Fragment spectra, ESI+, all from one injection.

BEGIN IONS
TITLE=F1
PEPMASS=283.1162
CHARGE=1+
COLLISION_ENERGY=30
52.0714 24
89.0602 29 C4H9O2+
283.1175 100 C12H20NaO6+ (precursor)
END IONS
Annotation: Best ion formula, uncertain: C12H20NaO6+. Another ion of the same compound would help confirm this. Observed at 4.5 min.

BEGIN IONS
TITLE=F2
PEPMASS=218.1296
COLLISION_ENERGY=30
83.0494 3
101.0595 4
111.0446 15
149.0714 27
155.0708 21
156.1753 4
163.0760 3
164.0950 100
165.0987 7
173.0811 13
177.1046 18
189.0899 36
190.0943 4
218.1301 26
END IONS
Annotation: Ranked ion formulas (unconfirmed): C12H16N3O+ (46% of fragment height). The first would be C12H15N3O as [M+H]+. Observed at 4.4 min.

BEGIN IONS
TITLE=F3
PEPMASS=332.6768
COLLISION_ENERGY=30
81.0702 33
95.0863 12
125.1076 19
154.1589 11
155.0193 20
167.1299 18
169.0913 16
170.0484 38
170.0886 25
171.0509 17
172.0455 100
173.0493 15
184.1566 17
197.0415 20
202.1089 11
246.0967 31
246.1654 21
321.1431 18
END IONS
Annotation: By mass alone: 125.1076 C7H13N2+, 81.0702 C6H9+. The spectrum may be mixed. Observed at 4.6 min.

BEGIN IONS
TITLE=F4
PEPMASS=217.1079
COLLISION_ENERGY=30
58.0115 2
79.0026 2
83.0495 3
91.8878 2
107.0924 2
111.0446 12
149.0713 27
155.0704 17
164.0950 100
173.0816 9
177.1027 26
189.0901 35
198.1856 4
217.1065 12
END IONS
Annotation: Ion formula C10H17O5+; adduct and structure open. This scan alone may not settle the call. Some main peaks are unassigned, so the spectrum may be mixed. Observed at 4.4 min.

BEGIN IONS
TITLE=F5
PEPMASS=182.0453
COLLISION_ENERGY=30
59.9054 2
95.9741 2
97.9694 11
113.9641 38
115.9808 2
131.9747 8
132.9591 2
141.9594 9
150.0192 12 C7H4NO3+ (loss of CH4O)
154.0140 3
155.9745 4
159.9698 5
168.0297 100 C7H6NO4+ (loss of CH2)
169.0334 5
177.9569 2
182.0458 4 C8H8NO4+ (precursor)
END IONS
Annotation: Likely formula C8H7NO4 ([M+H]+, ion C8H8NO4+). Observed at 4.4 min.

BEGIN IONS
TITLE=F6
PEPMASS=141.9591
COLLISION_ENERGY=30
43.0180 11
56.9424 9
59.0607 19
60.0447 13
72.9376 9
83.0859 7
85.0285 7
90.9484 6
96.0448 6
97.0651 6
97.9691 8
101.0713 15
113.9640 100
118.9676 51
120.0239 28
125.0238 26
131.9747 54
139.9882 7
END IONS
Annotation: Likely inorganic or metal-containing ion. Observed at 4.6 min.

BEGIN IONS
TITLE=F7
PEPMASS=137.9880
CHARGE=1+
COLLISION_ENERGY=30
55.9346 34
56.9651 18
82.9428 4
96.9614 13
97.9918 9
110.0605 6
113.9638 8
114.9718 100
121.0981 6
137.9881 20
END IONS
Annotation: Likely inorganic or metal-containing ion. Observed at 4.4 min.

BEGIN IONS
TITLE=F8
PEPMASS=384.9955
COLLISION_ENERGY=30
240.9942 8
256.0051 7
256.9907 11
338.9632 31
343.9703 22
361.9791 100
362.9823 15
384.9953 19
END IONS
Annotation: Likely inorganic or metal-containing ion. Observed at 4.5 min.

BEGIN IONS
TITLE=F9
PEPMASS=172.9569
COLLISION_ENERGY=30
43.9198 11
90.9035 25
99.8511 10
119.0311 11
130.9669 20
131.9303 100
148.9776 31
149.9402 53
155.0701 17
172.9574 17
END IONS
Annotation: Likely inorganic or metal-containing ion. The spectrum may be mixed. Observed at 4.4 min.

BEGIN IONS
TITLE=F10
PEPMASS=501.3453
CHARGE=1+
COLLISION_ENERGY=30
89.0599 1
114.1280 100 C7H16N+
115.1316 4
117.0553 2
253.1924 1
END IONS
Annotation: Best ion formula, uncertain: C28H45N4O4+. Observed at 4.4 min.
Chance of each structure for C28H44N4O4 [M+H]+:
- Frangulanine, CCC(C)C(C(=O)NC1C(O)=NC(CC(C)C)C(O)=NC=Cc2ccc(cc2)OC1C(C)C)N(C)C (11%)
- franganine, CC(C)CC1NC(=O)C(NC(=O)C(CC(C)C)N(C)C)C(C(C)C)Oc2ccc(cc2)C=CNC1=O (8%)
- Adouetine X, CCC(C)C1N=C(O)C(NC(=O)C(CC(C)C)N(C)C)C(C(C)C)Oc2ccc(cc2)C=CN=C1O (7%)
- other (74%)

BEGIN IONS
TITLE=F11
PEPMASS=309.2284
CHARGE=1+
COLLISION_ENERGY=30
57.0340 19 C3H5O+
59.0493 100 C3H7O+
150.0335 15
END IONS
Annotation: Likely PPG (5), CC(O)COC(C)COC(C)COC(C)COC(C)CO or a close isomer (C15H32O6, [M+H]+). Observed at 4.5 min.
Chance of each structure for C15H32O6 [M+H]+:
- PPG (5), CC(O)COC(C)COC(C)COC(C)COC(C)CO (48%)
- 1,2,3-Tris((1-ethoxy)ethoxy)propane, CCOC(C)OCC(COC(C)OCC)OC(C)OCC (7%)
- CC(O)COC(C)COCC(C)OCC(C)OCC(C)O (5%)
- other (40%)

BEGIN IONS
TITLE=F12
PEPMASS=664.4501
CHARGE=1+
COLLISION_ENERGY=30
73.0290 5 C3H5O2+
87.0442 17 C4H7O2+
89.0600 100 C4H9O2+
101.0603 6 C5H9O2+
103.0754 13 C5H11O2+
123.1180 2
130.0866 7
133.0864 49 C6H13O3+
147.1024 12 C7H15O3+
177.1125 7 C8H17O4+
383.1432 3
439.2051 20
440.2069 9
495.2668 51
496.2718 29
497.2740 4
551.3315 8
552.3344 4
END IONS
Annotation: Best ion formula, uncertain: C30H66NO14+. This spectrum alone may not be enough to confirm it. Observed at 4.5 min.

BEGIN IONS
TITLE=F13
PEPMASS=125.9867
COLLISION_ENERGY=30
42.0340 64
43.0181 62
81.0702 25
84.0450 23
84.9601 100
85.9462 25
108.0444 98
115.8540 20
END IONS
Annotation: Likely inorganic or metal-containing ion. Observed at 4.6 min.

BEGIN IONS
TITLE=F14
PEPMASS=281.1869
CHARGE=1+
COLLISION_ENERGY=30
70.0657 84 C4H8N+
116.0715 73 C5H10NO2+
138.1287 100 C9H16N+
150.0275 36
190.1601 82 C13H20N+ (loss of C2H5NO3)
217.1713 64 C14H21N2+ (loss of CH2O2 + H2O)
253.1921 74 C14H25N2O2+ (loss of CO)
END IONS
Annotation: Best ion formula, uncertain: C15H25N2O3+. Observed at 4.5 min.

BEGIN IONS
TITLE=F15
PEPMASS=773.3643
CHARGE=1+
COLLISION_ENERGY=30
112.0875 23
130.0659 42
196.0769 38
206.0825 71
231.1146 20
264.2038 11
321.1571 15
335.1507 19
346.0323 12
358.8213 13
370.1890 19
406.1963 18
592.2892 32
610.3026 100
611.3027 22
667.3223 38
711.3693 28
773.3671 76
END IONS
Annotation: By mass alone: 130.0659 C9H8N+, 112.0875 C5H10N3+. Observed at 4.4 min.

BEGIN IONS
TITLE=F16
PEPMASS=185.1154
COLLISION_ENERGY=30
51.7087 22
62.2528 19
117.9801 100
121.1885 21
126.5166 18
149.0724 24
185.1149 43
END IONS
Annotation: Best ion formula, uncertain: C8H18NaO3+. Another ion of the same compound would help confirm this. Some main peaks are unassigned, so the spectrum may be mixed. Observed at 4.4 min.

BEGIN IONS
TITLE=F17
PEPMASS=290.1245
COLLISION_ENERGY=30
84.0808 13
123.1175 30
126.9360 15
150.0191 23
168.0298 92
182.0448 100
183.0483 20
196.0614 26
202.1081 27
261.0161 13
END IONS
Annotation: Best ion formula, uncertain: C12H20NO7+. Another ion of the same compound would help confirm this. Some main peaks are unassigned, so the spectrum may be mixed. Observed at 4.4 min.

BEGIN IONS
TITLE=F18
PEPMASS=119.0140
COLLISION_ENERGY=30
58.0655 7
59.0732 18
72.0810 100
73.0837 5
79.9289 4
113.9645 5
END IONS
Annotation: No confident match or formula. The spectrum may be mixed. Observed at 4.6 min.

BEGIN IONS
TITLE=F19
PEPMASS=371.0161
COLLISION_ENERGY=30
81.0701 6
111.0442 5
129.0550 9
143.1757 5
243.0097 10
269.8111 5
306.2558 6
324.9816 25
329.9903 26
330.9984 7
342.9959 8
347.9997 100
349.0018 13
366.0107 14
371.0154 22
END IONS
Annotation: By mass alone: 129.0550 C6H9O3+, 111.0442 C6H7O2+, 81.0701 C6H9+. Observed at 4.5 min.

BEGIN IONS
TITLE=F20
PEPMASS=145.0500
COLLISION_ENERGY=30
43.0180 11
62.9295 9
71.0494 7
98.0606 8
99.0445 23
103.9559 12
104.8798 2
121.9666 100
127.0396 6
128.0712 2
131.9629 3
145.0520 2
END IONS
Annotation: Ion formula C6H9O4+; adduct and structure open. Some main peaks are unassigned, so the spectrum may be mixed. The spectrum may be mixed. Observed at 4.4 min.

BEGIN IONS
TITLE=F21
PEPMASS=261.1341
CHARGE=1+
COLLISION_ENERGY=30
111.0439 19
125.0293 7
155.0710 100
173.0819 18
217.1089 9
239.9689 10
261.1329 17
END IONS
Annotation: Likely magnesium adduct ion: MgC12H19N3O2+. Observed at 4.5 min.

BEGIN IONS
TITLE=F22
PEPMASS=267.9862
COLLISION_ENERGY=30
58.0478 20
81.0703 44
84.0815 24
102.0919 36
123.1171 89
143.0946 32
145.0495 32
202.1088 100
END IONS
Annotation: No confident match or formula. The spectrum may be mixed. Observed at 4.5 min.

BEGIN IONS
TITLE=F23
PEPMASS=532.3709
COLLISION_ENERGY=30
59.0493 34 C3H7O+
73.0286 6 C3H5O2+
87.0443 16 C4H7O2+
89.0600 100 C4H9O2+
90.0630 3
101.0601 8 C5H9O2+
103.0390 2
103.0758 22 C5H11O2+
130.0871 6
133.0863 39 C6H13O3+
147.1020 19 C7H15O3+
177.1131 3
191.1269 2
END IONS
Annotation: Likely formula C24H50O11 ([M+NH4]+, ion C24H54NO11+). Likely class: Organooxygen compounds. Observed at 4.4 min.
Chance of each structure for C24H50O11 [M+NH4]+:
- COCCOCCOCCOCCOCCOCCOCCOCCOCCOCCOC(C)C (17%)
- other (83%)

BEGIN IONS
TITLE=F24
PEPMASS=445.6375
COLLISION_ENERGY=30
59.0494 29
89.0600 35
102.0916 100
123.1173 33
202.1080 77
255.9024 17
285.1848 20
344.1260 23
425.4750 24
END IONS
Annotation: By mass alone: 123.1173 C9H15+, 102.0916 C5H12NO+, 89.0600 C4H9O2+, 59.0494 C3H7O+. The spectrum may be mixed. Observed at 4.4 min.

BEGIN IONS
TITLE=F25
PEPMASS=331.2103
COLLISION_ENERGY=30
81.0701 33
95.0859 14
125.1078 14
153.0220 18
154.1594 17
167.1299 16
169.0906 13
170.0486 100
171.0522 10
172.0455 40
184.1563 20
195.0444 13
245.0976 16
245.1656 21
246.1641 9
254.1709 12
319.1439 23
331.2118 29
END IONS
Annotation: Ion formula C15H32NaO6+; adduct and structure open. Another ion of the same compound would help confirm this. Some main peaks are unassigned, so the spectrum may be mixed. The spectrum may be mixed. Observed at 4.5 min.

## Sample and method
Acquired on: Thermo Orbitrap Exploris 120
Run details: material: sterilized milk culture; strain: isolate FR1; method: positive ion mode; group: thermophile; treatment: thermophilic isolate inoculated, 55 C for 48 hours; chromatography: Reversed phase; ACQUITY UPLC HSS T3 (150 x 2.1mm,1.8um)
Data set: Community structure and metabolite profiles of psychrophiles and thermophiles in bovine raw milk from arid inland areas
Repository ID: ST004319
